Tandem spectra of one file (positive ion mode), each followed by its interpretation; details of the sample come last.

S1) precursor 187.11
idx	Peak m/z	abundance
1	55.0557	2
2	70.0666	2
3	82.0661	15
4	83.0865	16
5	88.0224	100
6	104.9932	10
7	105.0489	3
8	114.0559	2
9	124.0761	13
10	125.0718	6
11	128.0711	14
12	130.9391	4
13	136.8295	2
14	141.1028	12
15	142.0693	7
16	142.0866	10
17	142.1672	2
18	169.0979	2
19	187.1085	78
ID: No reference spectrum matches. No formula scored well. Low-mass fragments fit 142.0866 C7H12NO2+, 141.1028 C7H13N2O+, 128.0711 C6H10NO2+, 125.0718 C6H9N2O+, 124.0761 C7H10NO+, 83.0865 C6H11+, 82.0661 C5H8N+. It comes off at 10.7 min.

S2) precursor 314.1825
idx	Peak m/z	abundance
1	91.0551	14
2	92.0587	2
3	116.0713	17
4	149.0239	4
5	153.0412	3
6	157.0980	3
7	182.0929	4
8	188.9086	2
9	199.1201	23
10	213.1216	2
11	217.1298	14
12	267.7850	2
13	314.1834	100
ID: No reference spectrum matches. No formula scored well. Low-mass fragments fit 157.0980 C7H13N2O2+, 91.0551 C7H7+. Possible markers: 91.0551 (benzyl or tropylium). It comes off at 10.7 min.

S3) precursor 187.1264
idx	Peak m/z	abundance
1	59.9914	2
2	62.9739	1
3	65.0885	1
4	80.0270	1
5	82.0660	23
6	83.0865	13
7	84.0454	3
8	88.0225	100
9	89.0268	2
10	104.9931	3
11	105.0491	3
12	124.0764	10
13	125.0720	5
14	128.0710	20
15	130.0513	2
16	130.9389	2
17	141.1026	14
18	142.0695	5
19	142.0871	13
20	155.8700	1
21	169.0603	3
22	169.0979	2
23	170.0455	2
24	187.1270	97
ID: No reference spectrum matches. No formula scored well. Low-mass fragments fit 83.0865 C6H11+, 82.0660 C5H8N+. It comes off at 10.7 min.

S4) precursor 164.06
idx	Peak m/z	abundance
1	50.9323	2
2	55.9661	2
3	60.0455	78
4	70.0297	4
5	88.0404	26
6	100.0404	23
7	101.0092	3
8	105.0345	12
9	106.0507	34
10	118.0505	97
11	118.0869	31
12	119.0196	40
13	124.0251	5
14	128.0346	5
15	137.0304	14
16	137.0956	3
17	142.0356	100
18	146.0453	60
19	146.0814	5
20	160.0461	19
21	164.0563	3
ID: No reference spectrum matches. No formula scored well. It comes off at 10.7 min.

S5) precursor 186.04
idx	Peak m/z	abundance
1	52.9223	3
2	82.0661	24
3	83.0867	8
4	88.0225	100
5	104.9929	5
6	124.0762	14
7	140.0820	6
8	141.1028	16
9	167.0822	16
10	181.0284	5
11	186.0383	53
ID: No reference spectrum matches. No formula scored well. Low-mass fragments fit 82.0661 C5H8N+. It comes off at 10.8 min.

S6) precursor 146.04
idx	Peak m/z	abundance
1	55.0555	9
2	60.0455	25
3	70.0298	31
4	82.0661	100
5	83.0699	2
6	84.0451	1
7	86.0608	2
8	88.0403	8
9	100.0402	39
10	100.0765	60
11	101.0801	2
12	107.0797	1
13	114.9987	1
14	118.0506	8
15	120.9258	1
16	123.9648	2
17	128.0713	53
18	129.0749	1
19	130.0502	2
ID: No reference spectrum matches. No formula scored well. It comes off at 10.8 min.

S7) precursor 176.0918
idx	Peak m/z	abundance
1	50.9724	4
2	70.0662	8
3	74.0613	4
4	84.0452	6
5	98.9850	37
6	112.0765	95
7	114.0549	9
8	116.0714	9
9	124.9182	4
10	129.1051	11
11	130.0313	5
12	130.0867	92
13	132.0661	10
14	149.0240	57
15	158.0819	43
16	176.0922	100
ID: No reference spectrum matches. No formula scored well. Low-mass fragments fit 158.0819 C7H12NO3+, 132.0661 C5H10NO3+, 130.0867 C6H12NO2+, 116.0714 C5H10NO2+, 114.0549 C5H8NO2+, 112.0765 C6H10NO+, 84.0452 C4H6NO+. It comes off at 10.8 min.

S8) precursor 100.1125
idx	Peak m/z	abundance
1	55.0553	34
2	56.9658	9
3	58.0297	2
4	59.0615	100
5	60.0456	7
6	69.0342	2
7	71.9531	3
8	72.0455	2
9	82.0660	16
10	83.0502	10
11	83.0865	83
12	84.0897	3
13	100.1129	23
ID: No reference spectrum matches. No formula scored well. Low-mass fragments fit 83.0865 C6H11+. It comes off at 10.8 min.

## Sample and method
Species: Rhodospirillales_bacterium
Acquired on: Q Exactive
Preparation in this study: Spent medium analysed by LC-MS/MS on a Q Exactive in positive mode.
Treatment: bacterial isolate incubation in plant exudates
Material: spent medium
Strain: URHD0017
Method: Q Exactive, positive mode, LC-MS/MS
Study: Avena isolates exudates uptake
Keywords: Avena, isolates, exudates, uptake
